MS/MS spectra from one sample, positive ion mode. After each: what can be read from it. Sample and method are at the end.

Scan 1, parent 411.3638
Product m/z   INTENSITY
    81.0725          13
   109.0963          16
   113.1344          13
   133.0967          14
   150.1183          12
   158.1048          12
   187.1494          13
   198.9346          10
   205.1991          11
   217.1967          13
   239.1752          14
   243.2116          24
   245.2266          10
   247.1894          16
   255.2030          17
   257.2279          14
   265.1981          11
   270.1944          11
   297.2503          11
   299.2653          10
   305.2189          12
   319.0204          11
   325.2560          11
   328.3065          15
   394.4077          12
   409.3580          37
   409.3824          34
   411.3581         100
Tentative composition C29H47O+. This scan alone may not settle the call. Much of the strong signal is not assigned to this ion. It comes off at 9.2 min.

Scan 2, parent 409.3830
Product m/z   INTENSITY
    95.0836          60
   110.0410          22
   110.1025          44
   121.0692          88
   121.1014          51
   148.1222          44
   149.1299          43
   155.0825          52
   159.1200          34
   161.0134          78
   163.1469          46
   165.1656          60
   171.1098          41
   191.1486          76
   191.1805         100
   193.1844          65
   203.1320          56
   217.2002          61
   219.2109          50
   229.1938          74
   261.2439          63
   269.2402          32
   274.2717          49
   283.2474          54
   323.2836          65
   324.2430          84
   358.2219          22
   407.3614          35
Tentative composition C30H49+. This ion alone may not settle the call. Much of the strong signal is not assigned to this ion. It comes off at 9.2 min.

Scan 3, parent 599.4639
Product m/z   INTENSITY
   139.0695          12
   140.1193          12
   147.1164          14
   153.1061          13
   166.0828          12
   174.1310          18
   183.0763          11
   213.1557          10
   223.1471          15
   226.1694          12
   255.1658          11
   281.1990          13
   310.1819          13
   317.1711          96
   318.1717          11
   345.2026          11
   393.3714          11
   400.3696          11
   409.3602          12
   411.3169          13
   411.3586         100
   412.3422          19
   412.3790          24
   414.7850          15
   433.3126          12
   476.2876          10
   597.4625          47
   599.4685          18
Tentative composition C38H63O5+. This scan alone may not settle the call. Much of the strong signal is not assigned to this ion. It comes off at 9.2 min.

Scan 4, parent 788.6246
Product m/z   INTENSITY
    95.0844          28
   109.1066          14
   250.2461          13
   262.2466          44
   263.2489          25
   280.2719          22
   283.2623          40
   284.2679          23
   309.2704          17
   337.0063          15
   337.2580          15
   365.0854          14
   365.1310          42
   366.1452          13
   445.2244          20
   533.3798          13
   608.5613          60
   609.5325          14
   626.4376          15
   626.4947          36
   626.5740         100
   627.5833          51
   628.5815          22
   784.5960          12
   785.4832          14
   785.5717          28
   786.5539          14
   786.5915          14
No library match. Formula: undetermined. Mass differences fit C6H10O5 to 626.5740, C6H12O6 to 608.5613. It comes off at 9.2 min.

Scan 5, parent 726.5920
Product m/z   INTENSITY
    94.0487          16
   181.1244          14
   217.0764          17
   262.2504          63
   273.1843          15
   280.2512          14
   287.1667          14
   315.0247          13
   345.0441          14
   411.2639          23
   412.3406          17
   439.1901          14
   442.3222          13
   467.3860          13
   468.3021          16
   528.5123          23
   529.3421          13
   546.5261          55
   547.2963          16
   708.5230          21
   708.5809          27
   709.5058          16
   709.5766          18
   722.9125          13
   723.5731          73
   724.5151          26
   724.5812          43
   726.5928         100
Ion formula C42H80NO8+; adduct and structure open. This scan alone may not settle the call. It comes off at 9.2 min.

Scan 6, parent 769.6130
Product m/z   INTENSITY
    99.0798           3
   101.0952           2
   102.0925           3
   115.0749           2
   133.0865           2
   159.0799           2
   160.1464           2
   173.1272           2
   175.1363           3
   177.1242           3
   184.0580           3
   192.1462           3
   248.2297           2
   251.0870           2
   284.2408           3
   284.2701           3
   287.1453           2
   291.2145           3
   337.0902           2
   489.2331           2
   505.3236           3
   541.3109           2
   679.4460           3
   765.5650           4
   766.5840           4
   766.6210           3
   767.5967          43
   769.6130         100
Tentative composition C43H86NaO9+. This ion alone may not settle the call. It comes off at 9.2 min.

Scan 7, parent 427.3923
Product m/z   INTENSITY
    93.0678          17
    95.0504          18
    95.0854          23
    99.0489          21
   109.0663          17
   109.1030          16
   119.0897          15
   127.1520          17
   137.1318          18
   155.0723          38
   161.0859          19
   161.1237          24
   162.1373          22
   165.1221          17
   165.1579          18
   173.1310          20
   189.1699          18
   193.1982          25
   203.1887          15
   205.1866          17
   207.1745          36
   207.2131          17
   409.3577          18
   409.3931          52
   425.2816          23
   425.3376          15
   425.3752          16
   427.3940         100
Tentative composition C30H51O+. This scan alone may not settle the call. Much of the strong signal is not assigned to this ion. It comes off at 9.2 min.

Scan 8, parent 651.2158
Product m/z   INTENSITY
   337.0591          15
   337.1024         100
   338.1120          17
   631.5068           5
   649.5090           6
Ion formula C36H36NaO10+; adduct and structure open. This scan alone may not settle the call. It comes off at 9.2 min.

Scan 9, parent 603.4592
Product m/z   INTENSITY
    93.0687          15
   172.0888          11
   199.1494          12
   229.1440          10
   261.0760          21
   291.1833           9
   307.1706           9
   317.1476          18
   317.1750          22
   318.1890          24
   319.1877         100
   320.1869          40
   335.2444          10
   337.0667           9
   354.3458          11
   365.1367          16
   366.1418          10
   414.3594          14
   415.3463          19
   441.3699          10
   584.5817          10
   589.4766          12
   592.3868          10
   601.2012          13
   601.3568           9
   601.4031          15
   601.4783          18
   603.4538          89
Tentative composition C35H64NaO6+. This ion alone may not settle the call. It comes off at 9.2 min.

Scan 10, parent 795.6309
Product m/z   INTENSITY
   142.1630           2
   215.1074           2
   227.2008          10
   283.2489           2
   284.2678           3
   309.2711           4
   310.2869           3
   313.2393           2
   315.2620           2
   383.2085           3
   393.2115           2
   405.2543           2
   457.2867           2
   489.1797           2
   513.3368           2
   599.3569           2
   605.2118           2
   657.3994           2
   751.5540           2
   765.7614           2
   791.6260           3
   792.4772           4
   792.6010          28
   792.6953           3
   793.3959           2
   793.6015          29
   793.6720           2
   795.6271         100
Tentative composition C45H88NaO9+. This ion alone may not settle the call. It comes off at 9.4 min.

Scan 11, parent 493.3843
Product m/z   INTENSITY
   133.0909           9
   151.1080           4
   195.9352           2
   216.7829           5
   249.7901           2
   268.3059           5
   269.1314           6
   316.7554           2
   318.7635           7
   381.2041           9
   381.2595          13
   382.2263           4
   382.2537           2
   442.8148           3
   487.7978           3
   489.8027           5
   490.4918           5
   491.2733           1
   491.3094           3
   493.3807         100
Tentative composition C28H54NaO5+. This scan alone may not settle the call. It comes off at 9.5 min.

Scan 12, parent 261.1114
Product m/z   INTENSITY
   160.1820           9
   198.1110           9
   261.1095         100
Ion formula C13H18NaO4+; adduct and structure open. This ion alone may not settle the call. It comes off at 9.5 min.

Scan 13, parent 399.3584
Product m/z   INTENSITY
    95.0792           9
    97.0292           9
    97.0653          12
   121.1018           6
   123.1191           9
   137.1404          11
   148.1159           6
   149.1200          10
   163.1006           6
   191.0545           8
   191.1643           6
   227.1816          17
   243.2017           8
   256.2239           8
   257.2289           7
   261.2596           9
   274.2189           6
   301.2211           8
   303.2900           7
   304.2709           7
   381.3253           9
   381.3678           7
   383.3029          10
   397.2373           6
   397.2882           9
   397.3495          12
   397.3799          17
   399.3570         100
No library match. Formula: undetermined. Low-mass fragments fit 121.1018 C9H13+. It comes off at 9.6 min.

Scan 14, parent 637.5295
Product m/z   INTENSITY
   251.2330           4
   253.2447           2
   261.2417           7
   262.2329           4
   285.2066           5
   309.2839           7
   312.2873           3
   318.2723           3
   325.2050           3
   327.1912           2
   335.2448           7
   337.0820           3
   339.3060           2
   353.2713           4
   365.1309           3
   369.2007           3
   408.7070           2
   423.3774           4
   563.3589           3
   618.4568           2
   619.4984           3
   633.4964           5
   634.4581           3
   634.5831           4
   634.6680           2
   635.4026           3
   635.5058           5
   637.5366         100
Tentative composition C39H71O6+. What was isolated is the M+2 isotope of that ion. It comes off at 9.7 min.

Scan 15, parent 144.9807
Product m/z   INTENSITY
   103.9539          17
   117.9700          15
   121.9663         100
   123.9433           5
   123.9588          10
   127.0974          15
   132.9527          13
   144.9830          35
Probably not a sample metabolite as such: iron adduct ion, FeC3H7NO2+. This scan alone may not settle the call. It comes off at 9.7 min.

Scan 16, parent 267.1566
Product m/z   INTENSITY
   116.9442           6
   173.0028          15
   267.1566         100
Tentative composition C15H23O4+. This scan alone may not settle the call. It comes off at 9.8 min.

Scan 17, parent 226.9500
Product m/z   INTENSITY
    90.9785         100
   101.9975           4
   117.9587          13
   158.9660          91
Probably not a sample metabolite as such: salt cluster ion, C3HO4F3Na3+. This scan alone may not settle the call. It comes off at 9.9 min.

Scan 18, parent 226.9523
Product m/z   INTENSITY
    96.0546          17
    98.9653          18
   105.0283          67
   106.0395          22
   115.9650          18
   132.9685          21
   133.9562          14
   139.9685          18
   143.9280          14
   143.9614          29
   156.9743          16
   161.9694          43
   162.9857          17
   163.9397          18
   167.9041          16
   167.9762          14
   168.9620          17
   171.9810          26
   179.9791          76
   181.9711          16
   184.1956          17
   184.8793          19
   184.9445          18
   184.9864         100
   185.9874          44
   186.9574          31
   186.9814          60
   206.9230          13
Reads as inorganic or metal-containing ion. This scan alone may not settle the call. It comes off at 10.0 min.

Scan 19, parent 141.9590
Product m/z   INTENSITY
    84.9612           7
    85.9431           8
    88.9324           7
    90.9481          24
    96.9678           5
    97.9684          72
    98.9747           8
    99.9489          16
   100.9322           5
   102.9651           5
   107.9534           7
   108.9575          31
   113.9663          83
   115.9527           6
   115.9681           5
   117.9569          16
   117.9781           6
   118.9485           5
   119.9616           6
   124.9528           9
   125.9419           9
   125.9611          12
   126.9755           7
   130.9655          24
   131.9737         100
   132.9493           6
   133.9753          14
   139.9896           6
Reads as inorganic or metal-containing ion. It comes off at 10.0 min.

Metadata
Sample origin: Homo sapiens
Acquired on: maXis
Preparation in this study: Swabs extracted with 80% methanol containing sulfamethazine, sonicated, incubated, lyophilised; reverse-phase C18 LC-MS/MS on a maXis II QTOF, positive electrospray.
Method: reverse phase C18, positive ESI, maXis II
Treatment: decomposition of donor body outdoors
Clinical group: deceased
Extract: 80% methanol
Material: skin swab
Data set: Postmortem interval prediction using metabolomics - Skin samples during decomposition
